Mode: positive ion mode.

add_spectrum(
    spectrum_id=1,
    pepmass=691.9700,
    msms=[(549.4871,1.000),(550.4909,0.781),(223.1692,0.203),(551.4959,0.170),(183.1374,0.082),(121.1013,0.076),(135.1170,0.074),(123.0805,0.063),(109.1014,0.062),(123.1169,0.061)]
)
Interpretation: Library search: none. No confident formula. Low-mass fragments fit 135.1170 C10H15+, 123.1169 C9H15+, 123.0805 C8H11O+, 121.1013 C9H13+, 109.1014 C8H13+. Observed at 1031 s.

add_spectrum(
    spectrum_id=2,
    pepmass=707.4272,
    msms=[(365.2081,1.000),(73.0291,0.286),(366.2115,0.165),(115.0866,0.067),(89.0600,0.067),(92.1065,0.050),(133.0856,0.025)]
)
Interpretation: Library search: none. No confident formula. Low-mass fragments fit 115.0866 C5H11N2O+, 89.0600 C4H9O2+, 73.0291 C3H5O2+. Observed at 1033 s.

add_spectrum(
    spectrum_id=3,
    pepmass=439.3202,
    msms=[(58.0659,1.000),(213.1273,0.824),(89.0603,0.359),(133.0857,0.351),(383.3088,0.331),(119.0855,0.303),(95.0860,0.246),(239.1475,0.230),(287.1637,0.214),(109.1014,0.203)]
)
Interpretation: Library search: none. No confident formula. Low-mass fragments fit 119.0855 C9H11+, 109.1014 C8H13+, 95.0860 C7H11+, 89.0603 C4H9O2+, 58.0659 C3H8N+. Possible markers: 89.0603 (polyethylene glycol unit). Observed at 1034 s.

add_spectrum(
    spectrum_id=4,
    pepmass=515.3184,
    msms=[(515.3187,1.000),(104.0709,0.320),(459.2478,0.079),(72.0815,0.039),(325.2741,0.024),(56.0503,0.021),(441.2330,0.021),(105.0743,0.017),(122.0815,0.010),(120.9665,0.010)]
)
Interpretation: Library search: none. No confident formula. Low-mass fragments fit 104.0709 C4H10NO2+, 72.0815 C4H10N+. Observed at 1036 s.

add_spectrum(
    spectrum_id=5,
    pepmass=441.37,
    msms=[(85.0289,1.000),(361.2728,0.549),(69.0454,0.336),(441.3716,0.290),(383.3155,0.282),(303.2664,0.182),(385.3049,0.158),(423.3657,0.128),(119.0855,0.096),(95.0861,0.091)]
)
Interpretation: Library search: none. No confident formula. Low-mass fragments fit 119.0855 C9H11+, 95.0861 C7H11+, 85.0289 C4H5O2+, 69.0454 C3H5N2+. Observed at 1038 s.

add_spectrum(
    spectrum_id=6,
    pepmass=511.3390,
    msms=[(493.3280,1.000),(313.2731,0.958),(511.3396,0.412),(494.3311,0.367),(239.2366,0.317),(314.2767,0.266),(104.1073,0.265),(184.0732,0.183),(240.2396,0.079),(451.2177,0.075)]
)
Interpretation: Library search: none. No confident formula. Low-mass fragments fit 104.1073 C5H14NO+. Possible markers: 104.1073 (choline). Observed at 1038 s.

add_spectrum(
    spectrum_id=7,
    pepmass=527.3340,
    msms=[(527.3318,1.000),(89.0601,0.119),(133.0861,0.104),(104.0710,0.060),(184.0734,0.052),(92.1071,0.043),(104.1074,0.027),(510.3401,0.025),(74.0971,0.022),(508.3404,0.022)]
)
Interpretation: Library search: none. No confident formula. Low-mass fragments fit 133.0861 C6H13O3+, 104.1074 C5H14NO+, 104.0710 C4H10NO2+, 89.0601 C4H9O2+, 74.0971 C4H12N+. Possible markers: 133.0861 (polyethylene glycol unit), 104.1074 (choline), 89.0601 (polyethylene glycol unit). Observed at 1039 s.

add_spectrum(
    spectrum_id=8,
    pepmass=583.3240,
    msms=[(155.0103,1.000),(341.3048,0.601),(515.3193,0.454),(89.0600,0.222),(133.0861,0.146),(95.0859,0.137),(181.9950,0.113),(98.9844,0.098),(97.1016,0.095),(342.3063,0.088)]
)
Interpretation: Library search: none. No confident formula. Low-mass fragments fit 133.0861 C6H13O3+, 97.1016 C7H13+, 95.0859 C7H11+, 89.0600 C4H9O2+. Possible markers: 89.0600 (polyethylene glycol unit). Observed at 1039 s.

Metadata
Organism or sample type: Theonella swinhoei
MS platform: Q Exactive
Study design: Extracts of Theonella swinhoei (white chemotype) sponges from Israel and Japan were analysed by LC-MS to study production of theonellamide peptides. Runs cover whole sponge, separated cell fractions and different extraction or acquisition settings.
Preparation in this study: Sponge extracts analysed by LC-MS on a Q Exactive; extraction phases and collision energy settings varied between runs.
Title: Theonella swinhoei (white chemotype)
